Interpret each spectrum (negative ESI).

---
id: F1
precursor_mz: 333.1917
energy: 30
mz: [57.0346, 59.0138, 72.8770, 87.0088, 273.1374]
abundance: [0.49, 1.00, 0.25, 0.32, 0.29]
assignment: ["C3H5O-", "C2H3O2-", null, "C3H3O3-", null]
Call: Ion formula probably C16H29O7-. This scan alone may not settle the call. The spectrum may be mixed. Retention time: 1625 s.

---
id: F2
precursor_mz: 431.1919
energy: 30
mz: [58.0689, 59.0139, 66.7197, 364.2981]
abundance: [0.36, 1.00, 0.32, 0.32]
assignment: [null, "C2H3O2-", null, null]
Call: Ion formula probably C20H31O10-. The spectrum may be mixed. Retention time: 1625 s.

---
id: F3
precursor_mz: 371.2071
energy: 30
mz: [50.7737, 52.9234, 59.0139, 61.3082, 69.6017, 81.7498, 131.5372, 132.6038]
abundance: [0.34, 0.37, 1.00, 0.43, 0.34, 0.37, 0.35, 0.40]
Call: The ion is C19H31O7-. This scan alone may not settle the call. Much of the strong signal is not assigned to this ion. The spectrum may be mixed. Retention time: 1624 s.

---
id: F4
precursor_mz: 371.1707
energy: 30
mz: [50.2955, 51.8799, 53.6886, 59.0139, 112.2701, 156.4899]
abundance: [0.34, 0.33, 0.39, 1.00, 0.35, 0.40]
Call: The ion is C18H27O8-. This scan alone may not settle the call. Much of the strong signal is not assigned to this ion. The spectrum may be mixed. Retention time: 1625 s.

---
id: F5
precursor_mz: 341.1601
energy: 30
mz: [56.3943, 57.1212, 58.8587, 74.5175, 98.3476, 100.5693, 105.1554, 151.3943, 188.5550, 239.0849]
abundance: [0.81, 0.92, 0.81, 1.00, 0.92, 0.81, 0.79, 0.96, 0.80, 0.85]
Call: Ion formula probably C17H25O7-. This scan alone may not settle the call. Much of the strong signal is not assigned to this ion. The spectrum may be mixed. Retention time: 1623 s.

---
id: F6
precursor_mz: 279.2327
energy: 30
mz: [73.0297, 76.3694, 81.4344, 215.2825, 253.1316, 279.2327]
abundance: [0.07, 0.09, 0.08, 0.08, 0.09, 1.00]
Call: The ion is C18H31O2-. This scan alone may not settle the call. Retention time: 1623 s.

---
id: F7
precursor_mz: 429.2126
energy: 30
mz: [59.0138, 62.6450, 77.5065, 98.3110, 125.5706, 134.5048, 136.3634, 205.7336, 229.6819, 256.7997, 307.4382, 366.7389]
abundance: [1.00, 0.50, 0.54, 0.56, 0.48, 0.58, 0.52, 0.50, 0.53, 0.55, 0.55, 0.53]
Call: Ion formula probably C21H33O9-. Another ion of the same compound would help confirm this. Much of the strong signal is not assigned to this ion. The spectrum may be mixed. Retention time: 1624 s.

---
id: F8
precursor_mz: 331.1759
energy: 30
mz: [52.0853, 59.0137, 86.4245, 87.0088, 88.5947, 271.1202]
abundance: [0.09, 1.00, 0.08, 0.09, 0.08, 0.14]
assignment: [null, "C2H3O2-", null, "C3H3O3-", null, null]
Call: The ion is C16H27O7-. The spectrum may be mixed. Retention time: 1624 s.

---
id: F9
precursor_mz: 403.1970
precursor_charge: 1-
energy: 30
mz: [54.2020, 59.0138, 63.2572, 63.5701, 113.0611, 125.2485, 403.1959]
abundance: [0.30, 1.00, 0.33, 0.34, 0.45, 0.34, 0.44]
assignment: [null, "C2H3O2-", null, null, "C6H9O2-", null, "C19H31O9- (precursor)"]
Call: Ion formula probably C19H31O9-. Retention time: 1623 s.

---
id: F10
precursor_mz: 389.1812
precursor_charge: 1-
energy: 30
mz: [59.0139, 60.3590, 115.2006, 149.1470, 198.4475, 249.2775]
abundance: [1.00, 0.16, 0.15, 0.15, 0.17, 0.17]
assignment: ["C2H3O2-", null, null, null, null, null]
Call: Ion formula probably C18H29O9-. Retention time: 1622 s.

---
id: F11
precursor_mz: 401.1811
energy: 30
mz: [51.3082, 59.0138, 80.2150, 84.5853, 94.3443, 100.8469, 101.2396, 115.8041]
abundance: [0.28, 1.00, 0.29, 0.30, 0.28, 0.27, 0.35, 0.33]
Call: Ion formula probably C19H29O9-. This scan alone may not settle the call. Much of the strong signal is not assigned to this ion. The spectrum may be mixed. Retention time: 1624 s.

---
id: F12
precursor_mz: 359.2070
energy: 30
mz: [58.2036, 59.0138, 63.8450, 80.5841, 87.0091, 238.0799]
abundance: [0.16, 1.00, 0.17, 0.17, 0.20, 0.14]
assignment: [null, "C2H3O2-", null, null, "C3H3O3-", null]
Call: The ion is C18H31O7-. The spectrum may be mixed. Retention time: 1625 s.

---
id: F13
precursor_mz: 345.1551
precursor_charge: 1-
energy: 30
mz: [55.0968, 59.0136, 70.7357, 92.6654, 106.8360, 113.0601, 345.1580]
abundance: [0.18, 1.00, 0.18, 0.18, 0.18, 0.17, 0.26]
assignment: [null, "C2H3O2-", null, null, null, "C6H9O2-", "C16H25O8- (precursor)"]
Call: The ion is C16H25O8-. This scan alone may not settle the call. Retention time: 1623 s.

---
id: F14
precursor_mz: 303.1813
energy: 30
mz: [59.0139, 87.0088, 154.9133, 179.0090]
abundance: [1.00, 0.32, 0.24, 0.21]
assignment: ["C2H3O2-", "C3H3O3-", null, null]
Call: Ion formula probably C15H27O6-. The spectrum may be mixed. Retention time: 1625 s.

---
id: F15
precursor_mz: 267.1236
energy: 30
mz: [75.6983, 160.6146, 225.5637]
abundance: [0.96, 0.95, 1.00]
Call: Ion formula probably C14H19O5-. Another ion of the same compound would help confirm this. The spectrum may be mixed. Retention time: 1624 s.

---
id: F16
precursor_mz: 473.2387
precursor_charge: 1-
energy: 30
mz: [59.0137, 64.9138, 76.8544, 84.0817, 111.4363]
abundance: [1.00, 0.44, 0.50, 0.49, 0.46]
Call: Ion formula probably C23H37O10-. This scan alone may not settle the call. Much of the strong signal is not assigned to this ion. The spectrum may be mixed. Retention time: 1623 s.

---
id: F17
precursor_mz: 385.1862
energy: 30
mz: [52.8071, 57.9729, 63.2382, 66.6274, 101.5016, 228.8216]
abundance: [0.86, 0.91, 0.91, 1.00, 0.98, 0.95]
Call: Ion formula probably C19H29O8-. This scan alone may not settle the call. Much of the strong signal is not assigned to this ion. The spectrum may be mixed. Retention time: 1623 s.

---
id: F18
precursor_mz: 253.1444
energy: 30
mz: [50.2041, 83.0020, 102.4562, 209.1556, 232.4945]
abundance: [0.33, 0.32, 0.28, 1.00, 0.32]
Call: The ion is C14H21O4-. This scan alone may not settle the call. The spectrum may be mixed. Retention time: 1625 s.

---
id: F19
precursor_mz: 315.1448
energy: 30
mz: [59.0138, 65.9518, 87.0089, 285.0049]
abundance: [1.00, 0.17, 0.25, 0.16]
assignment: ["C2H3O2-", null, "C3H3O3-", null]
Call: The ion is C15H23O7-. This scan alone may not settle the call. Retention time: 1625 s.

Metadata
Organism or sample type: Caenorhabditis elegans
Mass spectrometer: Thermo Orbitrap ID-X Tribrid
Medium: NGM plates with OP50, 51 mM NaCl
Material: whole worms (day 1 adults)
Time: day 1 adult
Genotype: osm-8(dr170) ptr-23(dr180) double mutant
Method: negative mode lipidomics, C18
Sample: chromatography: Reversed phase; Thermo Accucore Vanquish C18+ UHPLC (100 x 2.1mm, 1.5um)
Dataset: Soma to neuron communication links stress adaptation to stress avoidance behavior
